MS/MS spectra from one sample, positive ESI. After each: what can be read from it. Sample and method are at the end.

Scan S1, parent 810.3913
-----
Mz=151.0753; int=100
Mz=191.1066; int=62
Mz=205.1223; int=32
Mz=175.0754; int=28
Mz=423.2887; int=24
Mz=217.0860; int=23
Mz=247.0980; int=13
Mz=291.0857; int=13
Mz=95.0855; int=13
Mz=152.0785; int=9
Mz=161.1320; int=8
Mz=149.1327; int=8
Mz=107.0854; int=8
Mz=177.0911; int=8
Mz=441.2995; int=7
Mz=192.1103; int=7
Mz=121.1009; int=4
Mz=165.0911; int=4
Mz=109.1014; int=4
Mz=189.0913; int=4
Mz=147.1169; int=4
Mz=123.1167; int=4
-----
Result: Low-mass fragments fit 161.1320 C12H17+, 149.1327 C11H17+, 107.0854 C8H11+, 95.0855 C7H11+. Elutes at 285 s.

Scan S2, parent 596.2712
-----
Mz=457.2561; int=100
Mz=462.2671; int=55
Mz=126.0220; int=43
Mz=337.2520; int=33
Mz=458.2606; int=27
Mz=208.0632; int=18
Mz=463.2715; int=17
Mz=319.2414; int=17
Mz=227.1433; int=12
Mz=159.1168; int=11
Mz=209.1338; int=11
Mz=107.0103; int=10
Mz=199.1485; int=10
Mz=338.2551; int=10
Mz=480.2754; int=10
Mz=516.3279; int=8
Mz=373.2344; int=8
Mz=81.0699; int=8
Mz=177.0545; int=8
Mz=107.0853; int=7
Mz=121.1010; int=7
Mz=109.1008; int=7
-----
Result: Low-mass fragments fit 159.1168 C12H15+, 121.1010 C9H13+, 109.1008 C8H13+, 107.0853 C8H11+, 81.0699 C6H9+. Elutes at 269 s.

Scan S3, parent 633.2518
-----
Mz=299.1381; int=100; id=C17H19N2O3+
Mz=300.1418; int=20
Mz=536.2312; int=18; id=C30H34NO8+
Mz=633.2556; int=18; id=C33H37N4O9+ (precursor)
Mz=255.1133; int=17; id=C15H15N2O2+
Mz=301.1164; int=9; id=C16H17N2O4+
Mz=283.1052; int=6
Mz=140.0684; int=5
Mz=205.0972; int=5; id=C11H13N2O2+
Mz=109.1002; int=4
Mz=125.0955; int=3
Mz=67.9420; int=3
Mz=61.9997; int=3
Mz=59.0826; int=3
-----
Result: Tentative composition C33H37N4O9+. Elutes at 261 s.

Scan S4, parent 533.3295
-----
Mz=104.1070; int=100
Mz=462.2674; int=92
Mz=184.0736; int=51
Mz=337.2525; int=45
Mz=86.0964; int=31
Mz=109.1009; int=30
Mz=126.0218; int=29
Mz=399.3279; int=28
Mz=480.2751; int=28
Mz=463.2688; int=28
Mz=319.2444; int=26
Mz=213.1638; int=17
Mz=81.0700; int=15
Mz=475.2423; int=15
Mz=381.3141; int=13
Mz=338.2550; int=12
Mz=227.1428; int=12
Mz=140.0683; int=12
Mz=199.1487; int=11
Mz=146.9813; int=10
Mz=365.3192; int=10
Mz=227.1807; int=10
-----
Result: Low-mass fragments fit 109.1009 C8H13+, 104.1070 C5H14NO+, 86.0964 C5H12N+, 81.0700 C6H9+. Possible markers: 104.1070 (choline). Elutes at 264 s.

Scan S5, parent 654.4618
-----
Mz=439.3576; int=100
Mz=217.1591; int=72; id=C15H21O+
Mz=367.2995; int=72
Mz=109.1013; int=70; id=C8H13+
Mz=147.1167; int=60; id=C11H15+
Mz=161.1325; int=60; id=C12H17+
Mz=421.3464; int=55
Mz=203.1794; int=55; id=C15H23+
Mz=159.1169; int=48; id=C12H15+
Mz=135.1168; int=47; id=C10H15+
Mz=95.0855; int=46; id=C7H11+
Mz=133.1014; int=46; id=C10H13+
Mz=121.1010; int=42; id=C9H13+
Mz=201.1635; int=39; id=C15H21+
Mz=107.0854; int=37; id=C8H11+
Mz=440.3600; int=37
Mz=219.1744; int=36; id=C15H23O+
Mz=123.1170; int=36; id=C9H15+
Mz=175.1483; int=34; id=C13H19+
Mz=119.0854; int=34; id=C9H11+
Mz=189.1632; int=33; id=C14H21+
Mz=173.1326; int=32; id=C13H17+
-----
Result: C36H64NO9+; most likely C36H60O9 as [M+NH4]+. No structure assigned. Elutes at 284 s.

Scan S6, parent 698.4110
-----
Mz=85.0285; int=100; id=C4H5O2+
Mz=522.3789; int=76; id=C30H52NO6+
Mz=123.0439; int=64; id=C7H7O2+
Mz=361.2736; int=35; id=C23H37O3+
Mz=60.0812; int=31; id=C3H10N+
Mz=523.3810; int=25
Mz=698.4157; int=11; id=C36H60NO12+ (precursor)
Mz=362.2773; int=8
Mz=144.1019; int=7; id=C7H14NO2+
Mz=141.0179; int=3
Mz=126.0217; int=3
Mz=163.0753; int=3
Mz=57.0339; int=3
Mz=463.3085; int=3
Mz=95.0853; int=2
Mz=333.2782; int=2
Mz=81.0700; int=2
-----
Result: C36H60NO12+; most likely C36H59NO12 as [M+H]+. No structure assigned. Elutes at 267 s.

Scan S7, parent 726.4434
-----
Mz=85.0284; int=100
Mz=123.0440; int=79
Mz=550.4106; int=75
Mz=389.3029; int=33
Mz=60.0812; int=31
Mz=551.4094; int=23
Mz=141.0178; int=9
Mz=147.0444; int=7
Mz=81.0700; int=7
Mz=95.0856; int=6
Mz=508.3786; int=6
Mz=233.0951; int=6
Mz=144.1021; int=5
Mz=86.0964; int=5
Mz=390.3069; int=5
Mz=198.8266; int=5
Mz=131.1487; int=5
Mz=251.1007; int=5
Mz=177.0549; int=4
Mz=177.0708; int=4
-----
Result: Formula candidates: C38H64NO12+, score 0.27. Precursor loses C6H8O6 to 550.4106. Low-mass fragments fit 95.0856 C7H11+, 86.0964 C5H12N+, 85.0284 C4H5O2+, 81.0700 C6H9+, 60.0812 C3H10N+. Possible markers: 85.0284 (the acylcarnitine marker). Elutes at 288 s.

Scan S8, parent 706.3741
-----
Mz=462.2670; int=100
Mz=337.2517; int=68
Mz=126.0219; int=51; id=C2H8NO3S+
Mz=192.0653; int=33; id=C10H10NO3+
Mz=463.2703; int=31
Mz=208.0620; int=29; id=C13H8N2O+•
Mz=319.2424; int=28
Mz=209.1326; int=28
Mz=146.0600; int=28; id=C9H8NO+
Mz=227.1432; int=22; id=C16H19O+
Mz=174.0551; int=20; id=C10H8NO2+
Mz=162.0547; int=18; id=C9H8NO2+
Mz=338.2561; int=13
Mz=199.1477; int=10; id=C15H19+
Mz=227.1792; int=10; id=C17H23+
Mz=159.1165; int=9; id=C12H15+
Mz=190.0499; int=8; id=C10H8NO3+
Mz=213.1637; int=6; id=C16H21+
Mz=320.2457; int=6
Mz=211.1486; int=6; id=C16H19+
Mz=210.1366; int=3
Mz=145.1012; int=3
-----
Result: Tentative composition C36H56N3O9S+. Elutes at 259 s.

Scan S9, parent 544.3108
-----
Mz=333.2420; int=100; id=C21H33O3+
Mz=123.0440; int=83; id=C7H7O2+
Mz=351.2531; int=37; id=C21H35O4+
Mz=334.2453; int=23
Mz=147.0441; int=13; id=C9H7O2+
Mz=352.2564; int=9
Mz=357.2422; int=8
Mz=124.0475; int=6
Mz=409.2362; int=6; id=C26H33O4+
Mz=95.0855; int=5; id=C7H11+
Mz=81.0699; int=4; id=C6H9+
Mz=109.1013; int=4; id=C8H13+
Mz=305.2467; int=4
Mz=455.2408; int=4
Mz=149.0595; int=3
Mz=399.2526; int=3
Mz=163.0755; int=3
Mz=437.2320; int=3
Mz=111.0440; int=3
Mz=85.0283; int=2
Mz=137.0598; int=2
Mz=358.2452; int=2
-----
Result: C27H46NO10+; most likely C27H42O10 as [M+NH4]+. No structure assigned. Elutes at 282 s.
Possible structures for C27H42O10 [M+NH4]+ (probability): O=C(O)CCCCCCCCCCCCCCc1cc(O)cc(OC2OC(C(=O)O)C(O)C(O)C2O)c1 (in silico): 15%; something else: 85%

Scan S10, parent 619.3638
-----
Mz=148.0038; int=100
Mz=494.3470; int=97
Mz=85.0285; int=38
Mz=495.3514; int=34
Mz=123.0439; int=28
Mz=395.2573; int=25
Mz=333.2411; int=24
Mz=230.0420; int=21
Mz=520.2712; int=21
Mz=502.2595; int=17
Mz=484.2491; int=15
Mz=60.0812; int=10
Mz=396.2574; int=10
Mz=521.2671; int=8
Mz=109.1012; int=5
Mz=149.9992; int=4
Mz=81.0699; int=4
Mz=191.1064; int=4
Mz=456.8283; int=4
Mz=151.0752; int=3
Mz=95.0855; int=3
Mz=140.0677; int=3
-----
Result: Low-mass fragments fit 85.0285 C4H5O2+, 60.0812 C3H10N+. Possible markers: 85.0285 (the acylcarnitine marker). Elutes at 271 s.

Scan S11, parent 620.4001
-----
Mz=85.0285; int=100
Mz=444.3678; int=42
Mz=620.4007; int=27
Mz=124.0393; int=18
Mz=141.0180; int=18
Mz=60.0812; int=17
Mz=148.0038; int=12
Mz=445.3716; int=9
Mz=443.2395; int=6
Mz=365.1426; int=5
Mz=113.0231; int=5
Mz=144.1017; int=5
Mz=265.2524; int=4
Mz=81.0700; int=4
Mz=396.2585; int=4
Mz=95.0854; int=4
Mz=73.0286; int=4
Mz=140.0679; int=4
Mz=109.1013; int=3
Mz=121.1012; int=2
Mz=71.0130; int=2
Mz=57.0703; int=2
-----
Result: Precursor loses C6H8O6 to 444.3678. Low-mass fragments fit 85.0285 C4H5O2+, 60.0812 C3H10N+. Possible markers: 85.0285 (the acylcarnitine marker). Elutes at 254 s.

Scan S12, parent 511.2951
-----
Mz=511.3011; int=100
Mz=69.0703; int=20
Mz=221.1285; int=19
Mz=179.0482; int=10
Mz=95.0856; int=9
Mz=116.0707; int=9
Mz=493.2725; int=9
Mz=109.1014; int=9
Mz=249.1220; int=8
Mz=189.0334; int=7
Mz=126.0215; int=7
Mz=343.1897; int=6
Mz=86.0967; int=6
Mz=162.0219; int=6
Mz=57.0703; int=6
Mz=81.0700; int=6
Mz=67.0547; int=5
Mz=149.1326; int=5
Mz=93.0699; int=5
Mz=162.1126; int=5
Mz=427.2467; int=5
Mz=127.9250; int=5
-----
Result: Low-mass fragments fit 149.1326 C11H17+, 116.0707 C5H10NO2+, 109.1014 C8H13+, 95.0856 C7H11+, 93.0699 C7H9+, 86.0967 C5H12N+, 81.0700 C6H9+, 69.0703 C5H9+, 67.0547 C5H7+, 57.0703 C4H9+. Possible markers: 86.0967 (leucine or isoleucine immonium). Elutes at 284 s.

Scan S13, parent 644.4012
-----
Mz=415.3203; int=100; id=C27H43O3+
Mz=416.3244; int=35
Mz=161.1322; int=11; id=C12H17+
Mz=81.0700; int=9; id=C6H9+
Mz=95.0854; int=9; id=C7H11+
Mz=215.1793; int=9; id=C16H23+
Mz=397.3088; int=9
Mz=243.2103; int=8; id=C18H27+
Mz=109.1012; int=8; id=C8H13+
Mz=135.1167; int=8; id=C10H15+
Mz=189.1632; int=7; id=C14H21+
Mz=121.1008; int=7; id=C9H13+
Mz=257.2262; int=6; id=C19H29+
Mz=147.1168; int=6; id=C11H15+
Mz=229.1947; int=3
Mz=203.1801; int=3
Mz=141.0178; int=3
Mz=107.0855; int=3
Mz=201.1631; int=3
Mz=163.1482; int=3
Mz=175.1485; int=3
Mz=239.1645; int=3
-----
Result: C33H58NO11+; most likely C33H54O11 as [M+NH4]+. No structure assigned. Class: Steroids and steroid derivatives. Elutes at 272 s.

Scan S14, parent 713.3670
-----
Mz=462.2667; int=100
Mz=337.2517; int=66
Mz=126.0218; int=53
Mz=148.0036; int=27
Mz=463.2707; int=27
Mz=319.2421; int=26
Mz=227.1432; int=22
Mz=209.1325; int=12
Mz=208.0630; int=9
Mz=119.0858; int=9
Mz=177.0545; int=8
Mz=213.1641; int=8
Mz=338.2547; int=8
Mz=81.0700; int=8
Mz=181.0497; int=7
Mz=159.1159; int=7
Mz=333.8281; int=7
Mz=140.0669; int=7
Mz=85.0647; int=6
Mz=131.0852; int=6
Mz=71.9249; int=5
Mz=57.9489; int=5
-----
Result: Low-mass fragments fit 131.0852 C10H11+, 119.0858 C9H11+, 81.0700 C6H9+. Elutes at 268 s.

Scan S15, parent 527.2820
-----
Mz=123.0438; int=100; id=C7H7O2+
Mz=147.0440; int=93; id=C9H7O2+
Mz=333.2419; int=90; id=C21H33O3+
Mz=197.0808; int=35; id=C10H13O4+
Mz=357.2417; int=34; id=C23H33O3+
Mz=334.2449; int=31
Mz=409.2375; int=26; id=C26H33O4+
Mz=95.0858; int=14; id=C7H11+
Mz=121.1012; int=9; id=C9H13+
Mz=81.0699; int=9; id=C6H9+
Mz=455.2418; int=8; id=C27H35O6+
Mz=399.2514; int=8; id=C25H35O4+
Mz=381.2423; int=8; id=C25H33O3+
Mz=437.2302; int=8; id=C27H33O5+
Mz=398.2425; int=7
Mz=358.2436; int=7
Mz=109.1009; int=7; id=C8H13+
Mz=351.2557; int=6
Mz=148.0477; int=6
Mz=149.0597; int=6; id=C9H9O2+
Mz=123.1169; int=6; id=C9H15+
Mz=140.0683; int=6
-----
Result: C27H43O10+; most likely C27H42O10 as [M+H]+. No structure assigned. Elutes at 282 s.
Possible structures for C27H42O10 [M+H]+ (probability): O=C(O)CCCCCCCCCCCCCCc1cc(O)cc(OC2OC(C(=O)O)C(O)C(O)C2O)c1 (in silico): 15%; something else: 85%

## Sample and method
Sample origin: Mus musculus
Acquired on: Q Exactive
Run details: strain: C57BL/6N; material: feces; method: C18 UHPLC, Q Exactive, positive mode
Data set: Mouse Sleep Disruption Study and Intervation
